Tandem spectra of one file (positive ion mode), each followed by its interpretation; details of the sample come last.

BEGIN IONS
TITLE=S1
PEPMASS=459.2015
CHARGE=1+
95.0856 9 C7H11+
99.0440 13 C5H7O2+
107.0856 14 C8H11+
119.0856 15 C9H11+
123.0806 13 C8H11O+
133.1013 11 C10H13+
135.0803 11 C9H11O+
149.0962 11 C10H13O+
151.0751 9 C9H11O2+
161.0963 11 C11H13O+
165.0912 10 C10H13O2+
173.0964 11 C12H13O+
175.1119 10 C12H15O+
177.0912 10 C11H13O2+
187.1107 9
189.0909 9 C12H13O2+
201.0910 9 C13H13O2+
225.0928 9
253.1226 10 C17H17O2+
279.1379 11 C19H19O2+ (C6H12O6 lost)
299.1278 10 C18H19O4+ (C7H12O4 lost)
321.1487 9 C21H21O3+ (C4H10O5 lost)
325.1437 20 C20H21O4+ (C5H10O4 lost)
339.1587 16 C21H23O4+ (C4H8O4 lost)
343.1546 12 C20H23O5+ (C5H8O3 lost)
349.1803 11 C23H25O3+ (C2H6O5 lost)
367.1927 19
377.1718 9
381.1688 9 C23H25O5+ (C2H6O3 lost)
385.1616 9
387.2362 30
395.1837 27
413.1944 28
423.1740 22
441.1877 93
459.2005 100 precursor
END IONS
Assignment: Ion formula probably C25H31O8+. (p = 0.82). Observed at 7.5 min.

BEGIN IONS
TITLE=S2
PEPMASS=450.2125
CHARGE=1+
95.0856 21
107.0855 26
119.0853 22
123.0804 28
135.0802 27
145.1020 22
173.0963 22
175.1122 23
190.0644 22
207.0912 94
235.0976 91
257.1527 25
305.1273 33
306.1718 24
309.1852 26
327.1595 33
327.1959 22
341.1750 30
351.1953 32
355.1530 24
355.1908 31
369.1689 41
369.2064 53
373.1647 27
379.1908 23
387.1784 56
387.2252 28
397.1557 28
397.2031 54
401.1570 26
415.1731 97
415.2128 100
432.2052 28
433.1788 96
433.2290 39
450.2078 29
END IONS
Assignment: Ion formula probably C23H32NO8+. Observed at 7.5 min.

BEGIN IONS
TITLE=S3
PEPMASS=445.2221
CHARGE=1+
93.0700 37 C7H9+
95.0856 48 C7H11+
105.0701 47 C8H9+
107.0855 45 C8H11+
109.0650 46 C7H9O+
109.1012 47 C8H13+
119.0855 49 C9H11+
121.1015 45 C9H13+
123.0808 43 C8H11O+
133.1013 50 C10H13+
135.0803 52 C9H11O+
145.1009 43 C11H13+
149.0960 43 C10H13O+
157.1008 49 C12H13+
159.1169 47 C12H15+
161.0963 47 C11H13O+
163.1118 36 C11H15O+
173.0961 47 C12H13O+
175.1117 60 C12H15O+
177.0911 43 C11H13O2+
187.1118 42 C13H15O+
189.0911 40 C12H13O2+
191.1067 36 C12H15O2+
199.1122 38 C14H15O+
226.0266 67
229.1228 40 C15H17O2+
311.1640 38 C20H23O3+ (C5H10O4 lost)
339.1596 36 C21H23O4+ (C4H10O3 lost)
367.1529 36 C22H23O5+ (C3H10O2 lost)
367.1908 35 C23H27O4+ (C2H6O3 lost)
381.1645 41
381.2090 61
399.2219 68
409.2030 66
427.1717 64
427.2183 100
END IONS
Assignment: Ion formula probably C25H33O7+. (p = 0.84). Observed at 7.6 min.

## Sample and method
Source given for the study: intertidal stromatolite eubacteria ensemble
Instrument: Q Exactive
Preparation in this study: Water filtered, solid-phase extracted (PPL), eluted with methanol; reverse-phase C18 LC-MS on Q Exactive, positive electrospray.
Site: S1
Material: pool water (dissolved organic matter)
Extract: methanol (100%)
Setting: stromatolite barrage pool
Method: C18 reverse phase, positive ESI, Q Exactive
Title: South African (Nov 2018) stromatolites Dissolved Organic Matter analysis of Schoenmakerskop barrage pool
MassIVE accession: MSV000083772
